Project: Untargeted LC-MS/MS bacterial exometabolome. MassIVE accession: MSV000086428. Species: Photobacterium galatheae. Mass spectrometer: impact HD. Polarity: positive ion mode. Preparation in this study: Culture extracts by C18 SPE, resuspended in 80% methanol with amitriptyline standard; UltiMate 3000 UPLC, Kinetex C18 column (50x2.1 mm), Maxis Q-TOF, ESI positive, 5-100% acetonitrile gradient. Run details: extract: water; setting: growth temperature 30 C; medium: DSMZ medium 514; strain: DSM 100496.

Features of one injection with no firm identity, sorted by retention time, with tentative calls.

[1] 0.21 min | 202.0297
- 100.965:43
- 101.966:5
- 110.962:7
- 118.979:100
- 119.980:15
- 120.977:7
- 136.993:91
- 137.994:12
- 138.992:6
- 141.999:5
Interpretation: Reads as inorganic or metal-containing ion.

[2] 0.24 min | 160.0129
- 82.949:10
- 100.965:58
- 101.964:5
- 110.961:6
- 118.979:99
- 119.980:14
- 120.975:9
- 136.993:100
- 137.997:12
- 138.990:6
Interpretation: Reads as inorganic or metal-containing ion.

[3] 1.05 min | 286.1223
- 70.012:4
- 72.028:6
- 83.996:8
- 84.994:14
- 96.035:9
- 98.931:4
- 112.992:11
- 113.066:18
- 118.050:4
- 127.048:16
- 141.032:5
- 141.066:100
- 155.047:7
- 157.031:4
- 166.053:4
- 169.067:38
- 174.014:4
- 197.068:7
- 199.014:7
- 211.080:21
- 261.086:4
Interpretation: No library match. Formula candidates: C12H20N3O3S+ 0.13.

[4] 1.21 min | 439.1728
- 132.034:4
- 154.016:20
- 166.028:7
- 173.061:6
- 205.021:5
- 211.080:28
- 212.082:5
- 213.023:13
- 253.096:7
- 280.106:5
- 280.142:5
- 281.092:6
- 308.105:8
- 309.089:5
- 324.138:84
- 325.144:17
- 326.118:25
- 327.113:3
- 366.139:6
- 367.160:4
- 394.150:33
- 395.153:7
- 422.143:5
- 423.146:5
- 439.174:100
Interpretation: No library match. Formula candidates: C24H27N2O4S+ 0.10. Neutral losses: CH3NO to 394.150.

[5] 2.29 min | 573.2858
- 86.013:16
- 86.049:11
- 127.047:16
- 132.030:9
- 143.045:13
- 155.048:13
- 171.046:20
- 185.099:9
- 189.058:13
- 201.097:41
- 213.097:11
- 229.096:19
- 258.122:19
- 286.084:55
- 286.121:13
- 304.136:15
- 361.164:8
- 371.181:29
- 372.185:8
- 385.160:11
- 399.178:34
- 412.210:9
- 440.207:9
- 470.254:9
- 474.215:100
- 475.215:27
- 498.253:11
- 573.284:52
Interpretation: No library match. Formula candidates: C31H42KN4O4+ 0.62. The first would be C31H42N4O4 as [M+K]+. Assuming C31H42KN4O4+: fragment formulas: 498.253 C29H37KN3O2+, 474.215 C26H33KN3O3+, 399.178 C19H28KN4O3+, 385.160 C18H26KN4O3+, 304.136 C20H18NO2+, 213.097 C8H13N4O3+, 201.097 C7H13N4O3+, 171.046 C11H7O2+, 143.045 C5H7N2O3+, 132.030 C4H6NO4+. Neutral losses: C2H5NO2 to 498.253.

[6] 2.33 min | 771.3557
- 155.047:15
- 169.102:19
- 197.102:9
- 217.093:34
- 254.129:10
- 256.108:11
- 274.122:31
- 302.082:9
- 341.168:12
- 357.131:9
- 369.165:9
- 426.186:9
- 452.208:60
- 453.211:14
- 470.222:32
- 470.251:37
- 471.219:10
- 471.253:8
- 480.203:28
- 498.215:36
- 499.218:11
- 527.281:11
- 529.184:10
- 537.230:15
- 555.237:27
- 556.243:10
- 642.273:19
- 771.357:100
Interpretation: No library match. No confident formula.

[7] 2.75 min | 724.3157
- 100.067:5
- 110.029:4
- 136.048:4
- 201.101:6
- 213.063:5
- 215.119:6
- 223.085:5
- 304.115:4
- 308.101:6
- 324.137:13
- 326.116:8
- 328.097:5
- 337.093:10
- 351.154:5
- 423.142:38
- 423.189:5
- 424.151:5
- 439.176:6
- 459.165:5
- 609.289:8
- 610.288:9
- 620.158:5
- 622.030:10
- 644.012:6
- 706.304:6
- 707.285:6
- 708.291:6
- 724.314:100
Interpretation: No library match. No confident formula. Neutral losses: NH3 to 707.285, H2O to 706.304.

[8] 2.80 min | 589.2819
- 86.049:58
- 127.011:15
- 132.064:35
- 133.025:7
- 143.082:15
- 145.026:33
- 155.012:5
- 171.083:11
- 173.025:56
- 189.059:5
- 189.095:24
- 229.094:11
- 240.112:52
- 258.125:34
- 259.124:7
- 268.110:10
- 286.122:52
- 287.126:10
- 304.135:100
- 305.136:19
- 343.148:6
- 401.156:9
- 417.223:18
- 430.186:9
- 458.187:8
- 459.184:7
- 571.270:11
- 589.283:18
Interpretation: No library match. No confident formula. Neutral losses: H2O to 571.270.

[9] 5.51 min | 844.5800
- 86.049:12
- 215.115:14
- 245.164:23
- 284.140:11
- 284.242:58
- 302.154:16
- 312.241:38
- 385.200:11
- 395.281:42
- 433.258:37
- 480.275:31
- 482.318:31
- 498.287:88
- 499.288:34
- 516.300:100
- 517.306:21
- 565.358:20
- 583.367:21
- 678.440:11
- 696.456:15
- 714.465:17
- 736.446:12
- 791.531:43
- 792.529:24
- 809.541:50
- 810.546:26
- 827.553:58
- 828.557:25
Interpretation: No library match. No confident formula. Neutral losses: NH3 to 827.553, H2O + NH3 to 809.541.

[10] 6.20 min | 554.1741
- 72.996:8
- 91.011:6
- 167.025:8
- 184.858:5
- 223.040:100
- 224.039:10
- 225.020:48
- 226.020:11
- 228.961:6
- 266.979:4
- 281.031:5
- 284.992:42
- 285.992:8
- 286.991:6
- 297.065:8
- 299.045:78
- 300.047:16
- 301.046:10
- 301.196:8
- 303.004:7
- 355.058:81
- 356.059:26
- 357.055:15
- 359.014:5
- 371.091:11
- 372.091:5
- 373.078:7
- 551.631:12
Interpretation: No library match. No confident formula.
